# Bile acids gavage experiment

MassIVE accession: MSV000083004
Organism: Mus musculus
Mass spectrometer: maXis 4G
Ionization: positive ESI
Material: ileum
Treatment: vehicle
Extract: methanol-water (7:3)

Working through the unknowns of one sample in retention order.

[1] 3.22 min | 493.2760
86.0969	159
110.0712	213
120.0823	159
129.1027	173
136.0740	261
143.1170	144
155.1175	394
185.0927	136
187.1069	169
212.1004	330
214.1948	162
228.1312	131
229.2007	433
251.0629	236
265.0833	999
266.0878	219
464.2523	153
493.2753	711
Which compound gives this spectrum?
Fragments with one fitting formula: 129.1027 C6H13N2O+, 86.0969 C5H12N+. Possible markers: 86.0969 (leucine or isoleucine immonium). No confident formula. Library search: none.

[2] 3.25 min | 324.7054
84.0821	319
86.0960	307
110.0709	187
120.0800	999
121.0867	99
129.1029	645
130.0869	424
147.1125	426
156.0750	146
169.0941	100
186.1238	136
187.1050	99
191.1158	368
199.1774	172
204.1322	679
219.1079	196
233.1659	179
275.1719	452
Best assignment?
Fragments with one fitting formula: 121.0867 C5H13O3+, 120.0800 C8H10N+, 110.0709 C5H8N3+, 86.0960 C5H12N+. Possible markers: 120.0800 (phenylalanine immonium), 110.0709 (histidine immonium), 86.0960 (leucine or isoleucine immonium). No confident formula. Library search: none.

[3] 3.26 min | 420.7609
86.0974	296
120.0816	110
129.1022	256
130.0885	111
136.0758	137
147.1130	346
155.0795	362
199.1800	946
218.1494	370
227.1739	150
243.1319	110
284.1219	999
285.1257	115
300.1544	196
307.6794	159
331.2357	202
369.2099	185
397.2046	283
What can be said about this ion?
Fragments with one fitting formula: 120.0816 C8H10N+, 86.0974 C5H12N+. Possible markers: 86.0974 (leucine or isoleucine immonium). No confident formula. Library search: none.

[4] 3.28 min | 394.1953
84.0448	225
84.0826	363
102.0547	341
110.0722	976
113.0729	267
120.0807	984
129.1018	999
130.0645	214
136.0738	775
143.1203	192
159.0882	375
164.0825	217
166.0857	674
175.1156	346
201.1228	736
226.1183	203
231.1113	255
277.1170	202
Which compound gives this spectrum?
Assigned ions: 201.1228 C9H17N2O3+, 129.1018 C6H13N2O+, 120.0807 C8H10N+, 110.0722 C5H8N3+. [M+H]+ of C19H27N3O6; a weak lead is Glu-Val-Phe, CC(C)C(NC(=O)C(N)CCC(=O)O)C(=O)NC(Cc1ccccc1)C(=O)O or something close to it. Estimated probability 0.56.
Structure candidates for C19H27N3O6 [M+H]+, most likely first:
  Glu-Val-Phe, CC(C)C(NC(=O)C(N)CCC(=O)O)C(=O)NC(Cc1ccccc1)C(=O)O, p=0.14
  Asp-Ile-Phe, CCC(C)C(NC(=O)C(N)CC(=O)O)C(=O)NC(Cc1ccccc1)C(=O)O, p=0.06
  Val-Glu-Phe, CC(C)C(N)C(=O)NC(CCC(=O)O)C(=O)NC(Cc1ccccc1)C(=O)O, p=0.04
  Asp-Leu-Phe, CC(C)CC(NC(=O)C(N)CC(=O)O)C(=O)NC(Cc1ccccc1)C(=O)O, p=0.03
  none of these, p=0.73

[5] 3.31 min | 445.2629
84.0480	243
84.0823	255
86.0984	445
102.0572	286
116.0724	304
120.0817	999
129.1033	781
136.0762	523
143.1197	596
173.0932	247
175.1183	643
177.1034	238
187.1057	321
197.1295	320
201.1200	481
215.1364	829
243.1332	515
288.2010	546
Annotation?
Ion formula probably C20H37N4O7+. A better scan would help confirm this.

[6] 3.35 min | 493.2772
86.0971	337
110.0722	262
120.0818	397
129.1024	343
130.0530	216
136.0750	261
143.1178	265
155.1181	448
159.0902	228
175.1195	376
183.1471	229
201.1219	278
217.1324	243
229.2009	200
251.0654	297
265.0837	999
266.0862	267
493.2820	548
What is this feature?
[M+H]+ of C28H36N4O4; a weak lead is O=C1C2c3cc(ccc3OC2c2ccc(O)cc2)C2CC(O)=NCCCN1CCCCNCCCN2 or something close to it. A better scan would help confirm this. Estimated probability 0.51.
Structure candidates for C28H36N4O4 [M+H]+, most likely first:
  O=C1C2c3cc(ccc3OC2c2ccc(O)cc2)C2CC(O)=NCCCN1CCCCNCCCN2, p=0.28
  O=C1CC2NCCCNCCCCN(CCCN1)C(=O)C=Cc1ccc(O)c(c1)Oc1ccc2cc1, p=0.10
  O=C1CC2NCCCNCCCCN(CCCN1)C(=O)C1c3c(cccc32)OC1c1ccc(O)cc1, p=0.09
  O=C1CC2NCCCCNCCCN(CCCN1)C(=O)C1c3cc2ccc3OC1c1ccc(O)cc1, p=0.05
  none of these, p=0.48

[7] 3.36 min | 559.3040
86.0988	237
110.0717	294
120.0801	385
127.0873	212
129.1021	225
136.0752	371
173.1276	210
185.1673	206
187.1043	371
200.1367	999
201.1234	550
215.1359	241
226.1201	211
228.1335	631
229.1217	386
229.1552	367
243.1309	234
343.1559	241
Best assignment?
Ion formula probably C24H43N6O9+. A better scan would help confirm this. Estimated probability 0.70.

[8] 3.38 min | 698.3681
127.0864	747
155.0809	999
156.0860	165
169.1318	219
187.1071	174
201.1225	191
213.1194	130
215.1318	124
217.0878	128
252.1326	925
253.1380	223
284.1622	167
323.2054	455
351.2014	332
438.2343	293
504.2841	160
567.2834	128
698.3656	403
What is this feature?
Main product ions: 201.1225 C9H17N2O3+, 155.0809 C7H11N2O2+, 127.0864 C6H11N2O+. C31H52N7O11+; most likely C31H51N7O11 as [M+H]+. No structure assigned. Estimated probability 0.71.

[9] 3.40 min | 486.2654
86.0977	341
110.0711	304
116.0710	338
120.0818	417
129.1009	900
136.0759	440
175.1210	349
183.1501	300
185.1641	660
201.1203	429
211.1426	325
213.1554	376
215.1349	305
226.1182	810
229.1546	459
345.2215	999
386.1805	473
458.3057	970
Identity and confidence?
Fragments with one fitting formula: 136.0759 C8H10NO+, 116.0710 C5H10NO2+, 110.0711 C5H8N3+. Possible markers: 136.0759 (tyrosine immonium), 110.0711 (histidine immonium). No confident formula. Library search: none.

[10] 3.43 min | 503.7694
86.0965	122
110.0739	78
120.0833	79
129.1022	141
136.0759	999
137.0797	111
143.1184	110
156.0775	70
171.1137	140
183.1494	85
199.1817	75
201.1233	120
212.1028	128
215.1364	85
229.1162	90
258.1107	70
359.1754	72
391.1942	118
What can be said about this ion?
Fragments with one fitting formula: 143.1184 C7H15N2O+, 136.0759 C8H10NO+, 86.0965 C5H12N+. Possible markers: 136.0759 (tyrosine immonium). No confident formula. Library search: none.

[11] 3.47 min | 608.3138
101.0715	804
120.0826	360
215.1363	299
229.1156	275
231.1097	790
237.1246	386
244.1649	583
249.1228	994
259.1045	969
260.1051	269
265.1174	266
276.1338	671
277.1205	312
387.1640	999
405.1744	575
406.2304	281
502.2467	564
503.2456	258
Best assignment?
Fragments with one fitting formula: 101.0715 C4H9N2O+. No confident formula. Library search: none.

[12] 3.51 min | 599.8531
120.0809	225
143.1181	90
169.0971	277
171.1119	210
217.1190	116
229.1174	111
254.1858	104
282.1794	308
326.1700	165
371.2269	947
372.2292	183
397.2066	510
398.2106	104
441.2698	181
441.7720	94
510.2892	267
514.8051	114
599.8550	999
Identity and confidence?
Fragments with one fitting formula: 143.1181 C7H15N2O+, 120.0809 C8H10N+. Possible markers: 120.0809 (phenylalanine immonium). No confident formula. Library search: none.

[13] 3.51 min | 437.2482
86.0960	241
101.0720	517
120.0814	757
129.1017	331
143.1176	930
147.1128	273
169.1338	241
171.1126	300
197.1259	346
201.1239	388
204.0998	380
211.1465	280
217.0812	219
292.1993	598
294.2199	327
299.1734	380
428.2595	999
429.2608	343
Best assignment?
Fragments with one fitting formula: 169.1338 C9H17N2O+, 147.1128 C6H15N2O2+, 120.0814 C8H10N+, 86.0960 C5H12N+. Possible markers: 120.0814 (phenylalanine immonium), 86.0960 (leucine or isoleucine immonium). No confident formula. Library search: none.

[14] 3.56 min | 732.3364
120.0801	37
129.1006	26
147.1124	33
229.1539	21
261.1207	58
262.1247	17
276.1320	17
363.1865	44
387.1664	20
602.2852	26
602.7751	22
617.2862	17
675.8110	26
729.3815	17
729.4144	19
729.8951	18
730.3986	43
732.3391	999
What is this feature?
Fragments with one fitting formula: 147.1124 C6H15N2O2+, 120.0801 C8H10N+. Possible markers: 120.0801 (phenylalanine immonium). No confident formula. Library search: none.

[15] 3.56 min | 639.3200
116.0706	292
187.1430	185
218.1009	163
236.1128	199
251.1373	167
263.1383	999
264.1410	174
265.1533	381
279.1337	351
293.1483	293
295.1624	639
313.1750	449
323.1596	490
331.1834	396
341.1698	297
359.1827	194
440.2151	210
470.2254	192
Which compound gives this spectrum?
Fragments: 331.1834 C10H27N4O8+, 323.1596 C16H23N2O5+, 313.1750 C15H25N2O5+, 263.1383 C14H19N2O3+. Ion formula probably C30H47N4O11+. Estimated probability 0.64.
Structure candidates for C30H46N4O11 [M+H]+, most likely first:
  CC(C)CC(NC(=O)C(NCC(=O)C(O)C(O)C(O)CO)C(C)O)C(=O)NC(Cc1ccccc1)C(=O)N1CCCC1C(=O)O (in silico), p=0.14
  none of these, p=0.86

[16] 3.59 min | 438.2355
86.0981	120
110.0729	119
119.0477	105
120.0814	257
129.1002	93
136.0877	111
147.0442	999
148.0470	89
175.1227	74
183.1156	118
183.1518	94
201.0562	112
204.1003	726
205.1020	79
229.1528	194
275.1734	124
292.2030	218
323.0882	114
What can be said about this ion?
Fragment formulas: 292.2030 C16H26N3O2+, 175.1227 C11H15N2+, 147.0442 C9H7O2+, 136.0877 C7H10N3+, 120.0814 C8H10N+. [M+H]+ of C25H31N3O4; best candidate, uncertain: Dicoumaroyl Spermidine, O=C(C=Cc1ccc(O)cc1)NCCCCNCCCNC(=O)C=Cc1ccc(O)cc1. Estimated probability 0.56.
Structure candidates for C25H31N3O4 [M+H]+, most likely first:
  Dicoumaroyl Spermidine, O=C(C=Cc1ccc(O)cc1)NCCCCNCCCNC(=O)C=Cc1ccc(O)cc1, p=0.56
  O=C1CC(c2ccc(O)cc2)NCCCN(C(=O)C=Cc2ccc(O)cc2)CCCCN1, p=0.14
  none of these, p=0.30

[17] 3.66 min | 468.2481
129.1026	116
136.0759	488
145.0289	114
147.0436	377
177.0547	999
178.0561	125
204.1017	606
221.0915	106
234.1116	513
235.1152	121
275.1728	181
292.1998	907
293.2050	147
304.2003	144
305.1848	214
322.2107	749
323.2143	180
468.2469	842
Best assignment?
[M+H]+ of C26H33N3O5; a weak lead is COc1cc(C=CC(=O)NCCCCNCCCNC(=O)C=Cc2ccc(O)cc2)ccc1O or something close to it. Estimated probability 0.52.
Structure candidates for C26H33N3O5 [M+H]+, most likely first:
  COc1cc(C=CC(=O)N(CCCCN)CCCNC(=O)C=Cc2ccc(O)cc2)ccc1O, p=0.08
  COc1cc(C=CC(=O)NCCCNCCCCNC(=O)C=Cc2ccc(O)cc2)ccc1O, p=0.06
  COc1cc(C=CC(=O)NCCCCNCCCNC(=O)C=Cc2ccc(O)cc2)ccc1O, p=0.06
  COc1cc(C=CC(=O)NCCCN(CCCCN)C(=O)C=Cc2ccc(O)cc2)ccc1O, p=0.03
  none of these, p=0.77

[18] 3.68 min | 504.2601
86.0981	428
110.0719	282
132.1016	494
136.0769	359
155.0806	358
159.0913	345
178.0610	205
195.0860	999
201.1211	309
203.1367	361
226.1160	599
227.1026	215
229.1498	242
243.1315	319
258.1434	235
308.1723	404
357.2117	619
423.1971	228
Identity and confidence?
Fragments with one fitting formula: 159.0913 C10H11N2+. Possible markers: 159.0913 (tryptophan immonium). No confident formula. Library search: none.

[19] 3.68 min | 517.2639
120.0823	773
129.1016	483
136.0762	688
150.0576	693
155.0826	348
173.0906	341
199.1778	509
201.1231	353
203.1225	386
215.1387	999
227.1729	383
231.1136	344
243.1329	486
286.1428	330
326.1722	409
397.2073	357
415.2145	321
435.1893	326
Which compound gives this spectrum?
Fragments with one fitting formula: 136.0762 C8H10NO+. Possible markers: 136.0762 (tyrosine immonium). No confident formula. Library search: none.

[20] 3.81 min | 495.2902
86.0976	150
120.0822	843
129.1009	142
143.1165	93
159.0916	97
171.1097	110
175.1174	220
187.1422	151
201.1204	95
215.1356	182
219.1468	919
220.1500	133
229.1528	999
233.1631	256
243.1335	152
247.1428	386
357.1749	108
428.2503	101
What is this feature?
Fragments with one fitting formula: 159.0916 C10H11N2+. No confident formula. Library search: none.

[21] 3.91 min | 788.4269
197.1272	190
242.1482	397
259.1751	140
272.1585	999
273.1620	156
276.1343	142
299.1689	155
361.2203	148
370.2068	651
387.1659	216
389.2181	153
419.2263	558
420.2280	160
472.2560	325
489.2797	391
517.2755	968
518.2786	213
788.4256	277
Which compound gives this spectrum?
Ion formula probably C37H58N9O10+. Estimated probability 0.53.

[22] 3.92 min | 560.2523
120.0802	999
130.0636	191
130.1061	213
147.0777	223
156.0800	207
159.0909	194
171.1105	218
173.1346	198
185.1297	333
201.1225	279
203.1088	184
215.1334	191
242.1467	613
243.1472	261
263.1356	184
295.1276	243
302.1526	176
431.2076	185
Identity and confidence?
Fragments with one fitting formula: 159.0909 C10H11N2+, 156.0800 C11H10N+, 120.0802 C8H10N+. Possible markers: 159.0909 (tryptophan immonium), 120.0802 (phenylalanine immonium). No confident formula. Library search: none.

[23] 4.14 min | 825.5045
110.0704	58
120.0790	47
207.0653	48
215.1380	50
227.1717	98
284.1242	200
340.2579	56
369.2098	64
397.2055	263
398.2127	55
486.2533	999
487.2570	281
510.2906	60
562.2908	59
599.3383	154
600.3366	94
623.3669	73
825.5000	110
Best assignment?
Assigned ions: 227.1717 C8H19N8+, 110.0704 C5H8N3+. Ion formula probably C39H69N8O11+. Estimated probability 0.76.

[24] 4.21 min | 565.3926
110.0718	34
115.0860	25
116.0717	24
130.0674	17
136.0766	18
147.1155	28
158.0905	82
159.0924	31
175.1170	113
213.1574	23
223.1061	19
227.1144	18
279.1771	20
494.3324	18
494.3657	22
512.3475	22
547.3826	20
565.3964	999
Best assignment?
Fragment formulas: 547.3826 C30H51N4O5+, 512.3475 C30H46N3O4+, 227.1144 C9H15N4O3+, 136.0766 C8H10NO+, 115.0860 C5H11N2O+, 110.0718 C5H8N3+. Ion formula probably C30H53N4O6+.

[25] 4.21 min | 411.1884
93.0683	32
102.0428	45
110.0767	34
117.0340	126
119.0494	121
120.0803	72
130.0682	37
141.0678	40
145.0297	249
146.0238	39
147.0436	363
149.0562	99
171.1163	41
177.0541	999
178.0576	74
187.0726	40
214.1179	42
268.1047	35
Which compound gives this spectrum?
Peaks explained: 177.0541 C10H9O3+, 149.0562 C4H9N2O4+, 147.0436 C9H7O2+, 120.0803 C8H10N+, 119.0494 C8H7O+, 117.0340 C8H5O+. [M+H]+ of C23H26N2O5, probably COc1cc(C=CC(=O)NCCCCNC(=O)C=Cc2ccc(O)cc2)ccc1O. Estimated probability 0.75.
Structure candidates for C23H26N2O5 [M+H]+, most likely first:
  COc1cc(C=CC(=O)NCCCCNC(=O)C=Cc2ccc(O)cc2)ccc1O, p=0.75
  none of these, p=0.25
